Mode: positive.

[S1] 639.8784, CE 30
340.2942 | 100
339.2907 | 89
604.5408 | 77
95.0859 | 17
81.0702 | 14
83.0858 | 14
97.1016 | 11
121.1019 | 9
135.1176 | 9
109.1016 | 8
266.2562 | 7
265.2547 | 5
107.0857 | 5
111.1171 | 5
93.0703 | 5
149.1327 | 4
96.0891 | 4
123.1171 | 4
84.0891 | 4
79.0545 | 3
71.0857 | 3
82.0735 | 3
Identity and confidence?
By mass alone: 135.1176 C10H15+, 121.1019 C9H13+, 109.1016 C8H13+, 107.0857 C8H11+, 97.1016 C7H13+, 95.0859 C7H11+, 83.0858 C6H11+, 81.0702 C6H9+. The spectrum may be mixed. Elutes at 7.1 min.

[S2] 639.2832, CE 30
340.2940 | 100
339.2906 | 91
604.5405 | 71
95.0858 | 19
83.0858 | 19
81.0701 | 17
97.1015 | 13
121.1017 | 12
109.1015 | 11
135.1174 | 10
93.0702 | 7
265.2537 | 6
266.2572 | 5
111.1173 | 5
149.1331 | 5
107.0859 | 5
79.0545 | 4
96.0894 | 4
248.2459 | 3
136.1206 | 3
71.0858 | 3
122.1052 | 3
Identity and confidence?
By mass alone: 135.1174 C10H15+, 121.1017 C9H13+, 111.1173 C8H15+, 109.1015 C8H13+, 97.1015 C7H13+, 95.0858 C7H11+, 93.0702 C7H9+, 83.0858 C6H11+, 81.0701 C6H9+. The spectrum may be mixed. Elutes at 7.1 min.

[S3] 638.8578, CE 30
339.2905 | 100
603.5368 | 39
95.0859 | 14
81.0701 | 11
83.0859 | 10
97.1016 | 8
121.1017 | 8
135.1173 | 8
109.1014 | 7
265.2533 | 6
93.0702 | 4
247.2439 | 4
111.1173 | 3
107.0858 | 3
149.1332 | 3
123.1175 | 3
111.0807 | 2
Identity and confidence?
By mass alone: 135.1173 C10H15+, 121.1017 C9H13+, 109.1014 C8H13+, 97.1016 C7H13+, 95.0859 C7H11+, 83.0859 C6H11+, 81.0701 C6H9+. The spectrum may be mixed. Elutes at 7.1 min.

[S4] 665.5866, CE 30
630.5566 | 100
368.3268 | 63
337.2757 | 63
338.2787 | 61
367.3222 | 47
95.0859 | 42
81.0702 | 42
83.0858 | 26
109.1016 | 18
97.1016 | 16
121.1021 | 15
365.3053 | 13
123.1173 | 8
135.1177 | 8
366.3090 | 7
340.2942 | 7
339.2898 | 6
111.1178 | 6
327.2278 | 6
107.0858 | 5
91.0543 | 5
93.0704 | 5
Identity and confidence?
By mass alone: 135.1177 C10H15+, 123.1173 C9H15+, 109.1016 C8H13+, 107.0858 C8H11+, 97.1016 C7H13+, 95.0859 C7H11+, 91.0543 C7H7+, 83.0858 C6H11+, 81.0702 C6H9+. Elutes at 7.2 min.

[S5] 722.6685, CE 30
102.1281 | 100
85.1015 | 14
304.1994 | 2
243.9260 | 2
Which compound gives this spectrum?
Ion formula probably C45H88NO5+. (p = 0.51). Elutes at 7.2 min.
Annotated peaks: 85.1015: C6H13+; 102.1281: C6H16N+

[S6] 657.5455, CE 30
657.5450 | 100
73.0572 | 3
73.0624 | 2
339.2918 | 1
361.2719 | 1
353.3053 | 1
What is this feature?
Ion formula C40H74NaO5+; adduct and structure open. Another ion of the same compound would help confirm this. Elutes at 7.4 min.

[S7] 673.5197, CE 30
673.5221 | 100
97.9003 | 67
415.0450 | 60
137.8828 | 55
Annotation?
Ion formula C40H74KO5+; adduct and structure open. Another ion of the same compound would help confirm this. Some main peaks are unassigned, so the spectrum may be mixed. Elutes at 7.4 min.

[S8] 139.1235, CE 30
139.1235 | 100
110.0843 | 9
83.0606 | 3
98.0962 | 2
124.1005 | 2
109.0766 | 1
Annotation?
Ion C8H15N2+, likely [M+H]+ of C8H14N2; structure open. (p = 0.76). Elutes at 7.5 min.
Annotated peaks: 83.0606: C4H7N2+ (loss of C4H8); 98.0962: C6H12N+ (loss of C2H3N); 109.0766: C6H9N2+ (loss of C2H6); 139.1235: C8H15N2+ precursor

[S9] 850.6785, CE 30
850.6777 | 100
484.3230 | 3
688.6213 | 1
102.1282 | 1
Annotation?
Ion formula C48H93NNaO9+; adduct and structure open. Another ion of the same compound would help confirm this. Elutes at 7.5 min.

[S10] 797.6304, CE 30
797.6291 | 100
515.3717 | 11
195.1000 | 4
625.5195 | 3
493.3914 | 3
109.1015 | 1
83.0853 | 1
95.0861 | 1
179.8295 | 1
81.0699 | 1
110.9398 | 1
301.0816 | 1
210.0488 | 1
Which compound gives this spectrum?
Ion C48H86NaO7+, likely [M+Na]+ of C48H86O7; structure open. Class: Glycerolipids. (p = 0.89). Elutes at 7.6 min.
Annotated peaks: 81.0699: C6H9+; 83.0853: C6H11+; 95.0861: C7H11+; 109.1015: C8H13+; 195.1000: C9H16NaO3+; 493.3914: C30H53O5+; 515.3717: C30H52NaO5+; 797.6291: C48H86NaO7+ precursor

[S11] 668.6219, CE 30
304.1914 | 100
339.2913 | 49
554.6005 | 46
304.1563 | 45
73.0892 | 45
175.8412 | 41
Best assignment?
Ion formula probably C41H82NO5+. Elutes at 7.6 min.

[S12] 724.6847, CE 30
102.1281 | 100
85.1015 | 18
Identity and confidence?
Ion formula probably C45H90NO5+. (p = 0.74). Elutes at 7.7 min.
Annotated peaks: 85.1015: C6H13+

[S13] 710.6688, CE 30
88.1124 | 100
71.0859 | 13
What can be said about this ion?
Ion formula probably C44H88NO5+. (p = 0.73). Elutes at 7.7 min.
Annotated peaks: 71.0859: C5H11+

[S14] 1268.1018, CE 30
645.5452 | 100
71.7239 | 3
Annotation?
Ion formula C78H148NaO10+; adduct and structure open. Another ion of the same compound would help confirm this. Some main peaks are unassigned, so the spectrum may be mixed. Elutes at 7.7 min.

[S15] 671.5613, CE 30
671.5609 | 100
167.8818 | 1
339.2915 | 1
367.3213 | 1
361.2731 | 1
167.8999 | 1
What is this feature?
Ion formula C41H76NaO5+; adduct and structure open. Another ion of the same compound would help confirm this. (p = 0.98). Elutes at 7.7 min.
Annotated peaks: 339.2915: C21H39O3+; 361.2731: C21H38NaO3+; 367.3213: C23H43O3+; 671.5609: C41H76NaO5+ precursor

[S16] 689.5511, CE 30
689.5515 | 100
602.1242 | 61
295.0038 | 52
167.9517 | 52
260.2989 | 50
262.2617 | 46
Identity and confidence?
Ion formula C41H78KO5+; adduct and structure open. Another ion of the same compound would help confirm this. Some main peaks are unassigned, so the spectrum may be mixed. Elutes at 8.3 min.

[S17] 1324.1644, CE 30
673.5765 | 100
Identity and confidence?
Ion formula C82H156NaO10+; adduct and structure open. Another ion of the same compound would help confirm this. Some main peaks are unassigned, so the spectrum may be mixed. Elutes at 8.3 min.

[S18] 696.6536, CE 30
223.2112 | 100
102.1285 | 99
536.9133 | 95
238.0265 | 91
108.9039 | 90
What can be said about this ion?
Ion formula probably C43H86NO5+. Some main peaks are unassigned, so the spectrum may be mixed. Elutes at 8.4 min.

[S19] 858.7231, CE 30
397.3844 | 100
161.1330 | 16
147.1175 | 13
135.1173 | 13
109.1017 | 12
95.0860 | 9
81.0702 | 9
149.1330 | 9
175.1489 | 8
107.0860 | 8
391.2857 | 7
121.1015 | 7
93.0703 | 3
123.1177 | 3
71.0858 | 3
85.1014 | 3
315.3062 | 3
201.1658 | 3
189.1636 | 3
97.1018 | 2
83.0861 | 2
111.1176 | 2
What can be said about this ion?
Ion C53H96NO7+, likely [M+NH4]+ of C53H92O7; structure open. (p = 0.76). Elutes at 8.5 min.
Annotated peaks: 81.0702: C6H9+; 95.0860: C7H11+; 107.0860: C8H11+; 109.1017: C8H13+; 121.1015: C9H13+; 135.1173: C10H15+; 147.1175: C11H15+; 149.1330: C11H17+; 161.1330: C12H17+; 175.1489: C13H19+; 391.2857: C24H39O4+; 397.3844: C29H49+

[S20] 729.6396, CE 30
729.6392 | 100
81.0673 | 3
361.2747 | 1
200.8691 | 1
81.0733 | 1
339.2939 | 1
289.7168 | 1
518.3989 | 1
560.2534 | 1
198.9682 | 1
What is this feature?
Ion formula C45H86NaO5+; adduct and structure open. Another ion of the same compound would help confirm this. Elutes at 9.4 min.

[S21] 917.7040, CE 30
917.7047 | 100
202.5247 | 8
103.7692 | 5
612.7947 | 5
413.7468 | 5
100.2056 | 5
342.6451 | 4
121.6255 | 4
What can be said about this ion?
Ion formula C57H98KO6+; adduct and structure open. Another ion of the same compound would help confirm this. Elutes at 9.9 min.

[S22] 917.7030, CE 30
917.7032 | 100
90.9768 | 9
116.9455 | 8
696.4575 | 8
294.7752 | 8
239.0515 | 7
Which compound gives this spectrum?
Ion formula C57H98KO6+; adduct and structure open. Another ion of the same compound would help confirm this. Elutes at 10.0 min.

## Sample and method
Species: Homo sapiens
Acquired on: Thermo Q Exactive Plus Orbitrap
Time: time point 8
Method: CSH, positive mode
Material: jejunum lumen supernatant
Sample metadata: factor: Time point 8
Data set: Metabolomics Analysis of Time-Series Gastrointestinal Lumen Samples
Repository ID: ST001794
